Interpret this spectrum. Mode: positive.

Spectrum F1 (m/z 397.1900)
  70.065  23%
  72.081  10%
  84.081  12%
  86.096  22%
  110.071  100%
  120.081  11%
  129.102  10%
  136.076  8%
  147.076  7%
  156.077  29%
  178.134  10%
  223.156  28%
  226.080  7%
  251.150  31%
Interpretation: By mass alone: 156.077 C6H10N3O2+, 147.076 C5H11N2O3+, 136.076 C8H10NO+, 120.081 C8H10N+, 110.071 C5H8N3+, 86.096 C5H12N+, 84.081 C5H10N+, 72.081 C4H10N+, 70.065 C4H8N+. Possible markers: 110.071 (histidine immonium), 86.096 (leucine or isoleucine immonium), 70.065 (proline immonium). Tentative formulas, best first: C18H29N4O4S+ 0.29. Retention time: 0.4 min.

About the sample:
Source: Mus musculus
Mass spectrometer: Q Exactive
Method: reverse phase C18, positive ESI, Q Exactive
Material: jejunum
Extract: methanol-water (1:1)
Project: ABX 3D Mouse Plates 1-16
Tags: 3DMouse
Repository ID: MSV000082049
